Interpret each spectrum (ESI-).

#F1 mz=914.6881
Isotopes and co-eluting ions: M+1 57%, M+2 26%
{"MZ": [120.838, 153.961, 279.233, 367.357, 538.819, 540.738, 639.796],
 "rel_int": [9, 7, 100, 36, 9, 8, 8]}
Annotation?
Composition C51H97NO10P-; not identified further. A better scan would help confirm this. Eluted at 12.3 min.
Peak formulas, by exact mass: 279.233 = C18H31O2-

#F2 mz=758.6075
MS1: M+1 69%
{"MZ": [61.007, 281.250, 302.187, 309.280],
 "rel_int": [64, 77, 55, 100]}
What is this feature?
C43H85NO7P-; most likely C43H86NO7P as [M-H]-. No structure assigned. Likely class: Glycerophospholipids. Eluted at 12.3 min.
Peak formulas, by exact mass: 281.250 = C18H33O2-; 309.280 = C20H37O2-
Possible structures for C43H86NO7P [M-H]- (probability): CCCCCCC=CCCCCCCCCCC(=O)OC(COCCCCCCCCCCCCCCCCCC)COP(=O)(O)OCCN(C)C 0.12; not listed 0.88

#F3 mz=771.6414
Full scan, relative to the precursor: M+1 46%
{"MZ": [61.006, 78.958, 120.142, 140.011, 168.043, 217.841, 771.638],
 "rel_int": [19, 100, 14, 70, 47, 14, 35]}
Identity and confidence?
Best ion formula, uncertain: C44H88N2O6P-. A better scan would help confirm this. Eluted at 12.5 min.

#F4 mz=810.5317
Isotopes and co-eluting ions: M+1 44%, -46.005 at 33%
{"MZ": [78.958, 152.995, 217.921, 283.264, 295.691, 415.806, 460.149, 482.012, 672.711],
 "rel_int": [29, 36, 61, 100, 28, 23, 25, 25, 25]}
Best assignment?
Best ion formula, uncertain: C44H77NO10P-. A better scan would help confirm this. Eluted at 12.8 min.

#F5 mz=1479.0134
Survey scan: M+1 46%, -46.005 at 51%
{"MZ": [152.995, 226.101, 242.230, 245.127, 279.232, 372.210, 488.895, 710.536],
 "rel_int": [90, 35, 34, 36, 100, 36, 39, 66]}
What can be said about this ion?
Best ion formula, uncertain: C83H147O17P2-. The selected precursor is its M+1 isotope peak. Eluted at 14.4 min.

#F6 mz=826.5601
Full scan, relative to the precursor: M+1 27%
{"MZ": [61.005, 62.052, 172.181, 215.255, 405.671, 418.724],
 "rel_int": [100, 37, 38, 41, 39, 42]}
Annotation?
Best ion formula, uncertain: C45H81NO10P-. Much of the strong signal is not assigned to this ion. Eluted at 14.7 min.

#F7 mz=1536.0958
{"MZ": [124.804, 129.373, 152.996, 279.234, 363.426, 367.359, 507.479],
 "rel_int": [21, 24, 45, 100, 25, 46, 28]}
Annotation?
A weak lead: CL 78:6, C87H158O17P2, [M-H]-. A better scan would help confirm this. Eluted at 14.7 min.
Peak formulas, by exact mass: 152.996 = C3H6O5P-; 279.234 = C18H31O2-; 367.359 = C24H47O2-; 507.479 = C33H63O3-

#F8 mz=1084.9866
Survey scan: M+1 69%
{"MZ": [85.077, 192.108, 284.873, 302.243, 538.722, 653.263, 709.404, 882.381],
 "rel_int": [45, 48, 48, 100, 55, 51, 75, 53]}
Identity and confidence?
C69H130NO7-; most likely C67H127NO5 as [M+CH3COO]-. No structure assigned. Much of the strong signal is not assigned to this ion. Eluted at 14.9 min.

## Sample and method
Source: Mus musculus
Mass spectrometer: Thermo Q Exactive HF-X Orbitrap
Study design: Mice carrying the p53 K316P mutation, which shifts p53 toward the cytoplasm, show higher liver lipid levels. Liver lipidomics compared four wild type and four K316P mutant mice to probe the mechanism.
This injection: extract: water/methanol/MTBE liquid-liquid partition; material: liver; method: reversed phase C18 lipidomics, positive/negative switching; genotype: wild type; strain: C57BL/6J
Study: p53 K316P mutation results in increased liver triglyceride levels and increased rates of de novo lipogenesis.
